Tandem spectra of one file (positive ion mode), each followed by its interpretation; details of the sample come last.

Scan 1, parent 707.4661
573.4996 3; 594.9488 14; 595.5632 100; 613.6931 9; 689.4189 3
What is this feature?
Best ion formula, uncertain: C38H69NaO8P+. Another ion of the same compound would help confirm this. Some main peaks are unassigned, so the spectrum may be mixed. Elutes at 2664 s. CE 35.

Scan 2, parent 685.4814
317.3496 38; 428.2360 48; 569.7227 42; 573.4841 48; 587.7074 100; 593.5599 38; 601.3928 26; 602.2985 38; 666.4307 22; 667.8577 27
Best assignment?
Best ion formula, uncertain: C38H70O8P+. This scan alone may not settle the call. Some main peaks are unassigned, so the spectrum may be mixed. Elutes at 2665 s. CE 35.

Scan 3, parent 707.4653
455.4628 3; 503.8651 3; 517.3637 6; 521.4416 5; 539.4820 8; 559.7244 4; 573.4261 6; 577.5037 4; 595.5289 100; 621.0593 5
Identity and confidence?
Best ion formula, uncertain: C38H69NaO8P+. Another ion of the same compound would help confirm this. Some main peaks are unassigned, so the spectrum may be mixed. Elutes at 2666 s. CE 35.

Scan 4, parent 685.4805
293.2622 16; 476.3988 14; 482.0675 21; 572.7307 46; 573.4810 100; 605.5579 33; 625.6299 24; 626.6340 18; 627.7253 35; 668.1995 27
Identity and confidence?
Best ion formula, uncertain: C38H70O8P+. This scan alone may not settle the call. Some main peaks are unassigned, so the spectrum may be mixed. Elutes at 2667 s. CE 35.

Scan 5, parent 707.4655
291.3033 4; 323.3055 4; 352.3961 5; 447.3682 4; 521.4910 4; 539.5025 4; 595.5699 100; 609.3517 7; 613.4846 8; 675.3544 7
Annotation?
Best ion formula, uncertain: C38H69NaO8P+. Another ion of the same compound would help confirm this. Some main peaks are unassigned, so the spectrum may be mixed. Elutes at 2668 s. CE 35.

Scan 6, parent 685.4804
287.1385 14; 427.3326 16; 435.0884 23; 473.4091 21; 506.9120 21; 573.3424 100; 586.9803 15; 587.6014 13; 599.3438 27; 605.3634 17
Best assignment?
Best ion formula, uncertain: C38H70O8P+. This scan alone may not settle the call. Some main peaks are unassigned, so the spectrum may be mixed. Elutes at 2669 s. CE 35.

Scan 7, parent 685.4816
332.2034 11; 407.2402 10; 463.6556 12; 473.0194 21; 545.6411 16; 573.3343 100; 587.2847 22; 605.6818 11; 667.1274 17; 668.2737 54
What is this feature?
Best ion formula, uncertain: C38H70O8P+. This scan alone may not settle the call. Some main peaks are unassigned, so the spectrum may be mixed. Elutes at 2671 s. CE 35.

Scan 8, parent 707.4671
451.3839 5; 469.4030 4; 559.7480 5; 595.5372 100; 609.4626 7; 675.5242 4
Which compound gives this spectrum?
Best ion formula, uncertain: C38H69NaO8P+. Another ion of the same compound would help confirm this. Some main peaks are unassigned, so the spectrum may be mixed. Elutes at 2707 s. CE 35.

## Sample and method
Source given for the study: Brassica oleracea var. capitata
Mass spectrometer: LTQ-FT (Thermo Fisher Scientific)
This injection: tissue: leaf; cultivar: Hatukoi; organism: Brassica oleracea var. capitata
Title: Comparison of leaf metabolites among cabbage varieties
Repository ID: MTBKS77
